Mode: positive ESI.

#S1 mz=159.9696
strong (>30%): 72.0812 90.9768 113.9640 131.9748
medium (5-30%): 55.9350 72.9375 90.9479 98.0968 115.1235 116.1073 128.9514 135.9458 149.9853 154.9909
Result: Likely inorganic or metal-containing ion. Retention 354 s.

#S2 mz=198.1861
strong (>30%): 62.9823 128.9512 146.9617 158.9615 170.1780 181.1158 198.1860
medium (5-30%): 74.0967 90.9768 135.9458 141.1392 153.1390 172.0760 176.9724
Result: Best ion formula, uncertain: C12H24NO+. This spectrum alone may not be enough to confirm it. Some main peaks are unassigned, so the spectrum may be mixed. Retention 355 s.

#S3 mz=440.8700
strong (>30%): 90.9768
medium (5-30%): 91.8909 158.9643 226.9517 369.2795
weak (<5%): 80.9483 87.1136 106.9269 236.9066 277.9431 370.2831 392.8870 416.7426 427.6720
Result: Likely inorganic or metal-containing ion. Retention 361 s.

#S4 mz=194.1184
strong (>30%): 135.0445 [C8H7O2+ loss of C3H9N] 135.1172 [C10H15+ loss of CHNO2] 194.1183 [C11H16NO2+ (precursor)]
medium (5-30%): 58.0657 [C3H8N+] 89.0599 95.0493 [C6H7O+ loss of C5H9NO] 113.9640 126.9723 130.0173 131.9746 149.0600 [C9H9O2+ loss of C2H7N] 149.9617 167.0705 172.9780
Result: Best ion formula, uncertain: C11H16NO2+. Retention 358 s.
Chance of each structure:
(3-carboxyphenyl)methyl-trimethylazanium, C[N+](C)(C)Cc1cccc(C(=O)O)c1 as [M]+ (30%)
(4-carboxyphenyl)methyl-trimethylazanium, C[N+](C)(C)Cc1ccc(C(=O)O)cc1 as [M]+ (17%)
1,3-Benzodioxolylbutanamine, CCC(N)Cc1ccc2c(c1)OCO2 as [M+H]+ (7%)
other (46%)

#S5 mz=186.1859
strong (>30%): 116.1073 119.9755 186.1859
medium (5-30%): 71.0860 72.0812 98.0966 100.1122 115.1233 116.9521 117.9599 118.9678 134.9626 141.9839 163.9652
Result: C11H24NO+; most likely C11H23NO as [M+H]+. No structure assigned. Retention 358 s.

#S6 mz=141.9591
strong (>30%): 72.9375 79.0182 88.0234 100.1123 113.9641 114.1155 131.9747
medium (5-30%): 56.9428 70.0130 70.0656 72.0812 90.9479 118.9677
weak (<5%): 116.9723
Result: Likely inorganic or metal-containing ion. Retention 338 s.

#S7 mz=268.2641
strong (>30%): 69.0703 [C5H9+] 73.0400 226.2531 [C15H32N+ loss of C2H2O] 268.2641 [C17H34NO+ (precursor)]
medium (5-30%): 55.0548 [C4H7+] 57.0704 [C4H9+] 60.0449 [C2H6NO+] 71.0859 [C5H11+] 80.9482 83.0858 [C6H11+] 90.9768 97.1015 [C7H13+] 111.1172 [C8H15+] 255.0781
Result: Best ion formula, uncertain: C17H34NO+. This spectrum alone may not be enough to confirm it. Retention 334 s.

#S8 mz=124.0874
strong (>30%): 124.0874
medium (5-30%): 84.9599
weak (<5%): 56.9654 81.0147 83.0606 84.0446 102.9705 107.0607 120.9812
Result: Best ion formula, uncertain: C6H10N3+. Possibly formed in the source. Retention 356 s.

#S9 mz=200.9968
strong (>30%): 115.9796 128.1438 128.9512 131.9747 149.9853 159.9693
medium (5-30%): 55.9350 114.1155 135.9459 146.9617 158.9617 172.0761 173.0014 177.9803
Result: Likely inorganic or metal-containing ion. Retention 343 s.

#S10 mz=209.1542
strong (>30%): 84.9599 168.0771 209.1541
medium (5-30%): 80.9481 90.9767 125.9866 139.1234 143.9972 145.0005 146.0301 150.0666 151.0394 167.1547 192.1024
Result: Best ion formula, uncertain: C13H21O2+. This spectrum alone may not be enough to confirm it. Some main peaks are unassigned, so the spectrum may be mixed. Retention 343 s.

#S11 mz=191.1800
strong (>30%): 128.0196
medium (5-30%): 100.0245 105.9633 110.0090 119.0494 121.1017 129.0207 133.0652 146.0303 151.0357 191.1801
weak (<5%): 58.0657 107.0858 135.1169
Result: Best ion formula, uncertain: C14H23+. This scan alone may not settle the call. Some main peaks are unassigned, so the spectrum may be mixed. Retention 357 s.

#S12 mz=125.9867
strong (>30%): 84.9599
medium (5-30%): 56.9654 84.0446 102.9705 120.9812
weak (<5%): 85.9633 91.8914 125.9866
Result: Reads as calcium adduct ion (CaC3H4NO2+). Retention 359 s.

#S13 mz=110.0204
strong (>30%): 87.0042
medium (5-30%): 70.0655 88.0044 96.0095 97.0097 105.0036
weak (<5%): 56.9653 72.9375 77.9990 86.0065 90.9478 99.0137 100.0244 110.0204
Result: Reads as magnesium adduct ion (MgC2H4N3O+). This scan alone may not settle the call. Retention 342 s.

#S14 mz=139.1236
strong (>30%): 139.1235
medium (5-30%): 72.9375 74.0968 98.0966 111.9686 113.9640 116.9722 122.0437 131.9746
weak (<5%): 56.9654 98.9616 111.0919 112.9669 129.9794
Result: Best ion formula, uncertain: C8H15N2+. This spectrum alone may not be enough to confirm it. Retention 353 s.

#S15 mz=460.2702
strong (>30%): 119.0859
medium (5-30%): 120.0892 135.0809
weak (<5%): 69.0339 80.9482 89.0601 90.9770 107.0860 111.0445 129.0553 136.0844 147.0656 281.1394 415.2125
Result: Low-mass fragments fit 135.0809 C9H11O+, 119.0859 C9H11+. Retention 356 s.

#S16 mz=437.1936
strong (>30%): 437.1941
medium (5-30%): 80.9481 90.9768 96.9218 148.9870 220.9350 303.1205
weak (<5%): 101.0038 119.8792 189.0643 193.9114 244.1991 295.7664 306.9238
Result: Best ion formula, uncertain: C24H30NaO6+. This scan alone may not settle the call. Retention 358 s.

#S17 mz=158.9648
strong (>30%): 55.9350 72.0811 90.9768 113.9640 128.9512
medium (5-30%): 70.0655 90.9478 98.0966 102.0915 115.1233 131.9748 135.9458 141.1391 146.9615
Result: Likely inorganic or metal-containing ion. Retention 360 s.

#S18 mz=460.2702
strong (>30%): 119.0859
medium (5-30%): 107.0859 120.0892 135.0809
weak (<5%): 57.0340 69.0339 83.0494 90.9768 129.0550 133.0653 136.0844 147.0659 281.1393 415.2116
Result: Formula candidates: C26H38NO6+, score 0.58. Under C26H38NO6+: peaks explained: 135.0809 C9H11O+, 119.0859 C9H11+, 107.0859 C8H11+. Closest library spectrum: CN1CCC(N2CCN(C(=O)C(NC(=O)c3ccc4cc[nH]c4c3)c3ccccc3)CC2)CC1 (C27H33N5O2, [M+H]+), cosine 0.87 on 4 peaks; too weak to name it. Retention 334 s.

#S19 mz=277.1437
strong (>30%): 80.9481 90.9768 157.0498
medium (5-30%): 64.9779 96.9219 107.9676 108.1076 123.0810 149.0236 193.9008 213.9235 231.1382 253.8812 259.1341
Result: Ion formula C16H21O4+; adduct and structure open. This scan alone may not settle the call. Some main peaks are unassigned, so the spectrum may be mixed. Retention 336 s.

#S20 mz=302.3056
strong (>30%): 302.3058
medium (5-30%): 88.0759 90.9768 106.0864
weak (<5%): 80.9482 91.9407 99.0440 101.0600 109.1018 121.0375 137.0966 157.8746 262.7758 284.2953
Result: Best ion formula, uncertain: C18H40NO2+. Retention 344 s.

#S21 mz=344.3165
strong (>30%): 88.0759 [C4H10NO+] 90.9768 283.2630 [C18H35O2+ loss of C2H7NO] 344.3157 [C20H42NO3+ (precursor)]
medium (5-30%): 70.0655 [C4H8N+] 80.9480 82.9452 83.0857 [C6H11+] 89.0792 106.0865 [C4H12NO2+] 112.0998 140.0688 284.2671 302.0200
Result: [M+H]+ of C20H41NO3; a weak lead is N,N-bis(2-hydroxyethyl)hexadecanamide, CCCCCCCCCCCCCCCC(=O)N(CCO)CCO or something close to it. Likely class: Fatty Acyls. Retention 357 s.
Chance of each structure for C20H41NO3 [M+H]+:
N,N-bis(2-hydroxyethyl)hexadecanamide, CCCCCCCCCCCCCCCC(=O)N(CCO)CCO (55%)
2-(2-hydroxyethylamino)ethyl hexadecanoate, CCCCCCCCCCCCCCCC(=O)OCCNCCO (in silico) (5%)
other (40%)

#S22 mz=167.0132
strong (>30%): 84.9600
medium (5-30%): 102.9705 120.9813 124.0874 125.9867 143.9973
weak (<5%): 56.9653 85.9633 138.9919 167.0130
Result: Likely inorganic or metal-containing ion. Retention 333 s.

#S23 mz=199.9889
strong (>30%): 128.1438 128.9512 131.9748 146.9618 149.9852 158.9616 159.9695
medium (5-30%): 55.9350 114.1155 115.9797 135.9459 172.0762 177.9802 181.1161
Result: Likely inorganic or metal-containing ion. Retention 346 s.

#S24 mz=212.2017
strong (>30%): 212.2016 [C13H26NO+ (precursor)]
medium (5-30%): 72.0812 [C4H10N+] 73.0401 82.9451 83.0858 [C6H11+] 88.0759 [C4H10NO+] 88.9528 95.0857 [C7H11+] 96.0811 [C6H10N+] 97.1013 [C7H13+] 100.1123 [C6H14N+] 121.1013 141.1390 149.9409
Result: C13H26NO+; most likely C13H25NO as [M+H]+. No structure assigned. Retention 348 s.

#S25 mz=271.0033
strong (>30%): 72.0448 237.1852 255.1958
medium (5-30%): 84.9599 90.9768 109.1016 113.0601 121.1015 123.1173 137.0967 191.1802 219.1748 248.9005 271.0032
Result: Best ion formula, uncertain: C10H11N2OS3+. This scan alone may not settle the call. Some main peaks are unassigned, so the spectrum may be mixed. Retention 339 s.

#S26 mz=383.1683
strong (>30%): 121.0627 [C6H10NaO+] 123.0420 [C5H8NaO2+] 135.0785 [C7H12NaO+] 137.0578 [C6H10NaO2+]
medium (5-30%): 64.9779 90.9767 91.8900 91.8925 151.0733 [C7H12NaO2+] 164.0813 165.0524 [C7H10NaO3+] 179.0687 [C8H12NaO3+] 253.1057 [C11H18NaO5+] 383.1685 [C17H28NaO8+ (precursor)]
Result: Best ion formula, uncertain: C17H28NaO8+. Another ion of the same compound would help confirm this. Retention 361 s.

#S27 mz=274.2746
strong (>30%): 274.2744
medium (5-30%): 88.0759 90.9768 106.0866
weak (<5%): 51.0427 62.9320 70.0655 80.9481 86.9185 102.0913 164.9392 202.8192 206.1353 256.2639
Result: Ion formula C16H36NO2+; adduct and structure open. Retention 352 s.

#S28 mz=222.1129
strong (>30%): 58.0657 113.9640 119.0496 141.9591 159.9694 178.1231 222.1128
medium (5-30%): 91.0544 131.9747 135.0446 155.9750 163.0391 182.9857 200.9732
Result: Best ion formula, uncertain: C12H16NO3+. Retention 342 s.

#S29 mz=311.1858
strong (>30%): 209.1178 [C12H17O3+] 237.1124 [C13H17O4+ loss of C4H10O]
medium (5-30%): 57.0704 [C4H9+] 90.9768 91.8913 106.9508 107.9669 153.0551 [C8H9O3+] 210.1211 238.1162 248.9006 255.1232 [C13H19O5+ loss of C4H8] 293.1747 [C17H25O4+ loss of H2O] 311.1849 [C17H27O5+ (precursor)]
Result: C17H27O5+; most likely C17H26O5 as [M+H]+. No structure assigned. Retention 334 s.

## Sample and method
Source: Rattus norvegicus
Acquired on: Q Exactive
Time: baseline
Sex: female
Title: Nicotine Feeding Response Metabolomics
Keywords: nicotine, untargetted metabolomics
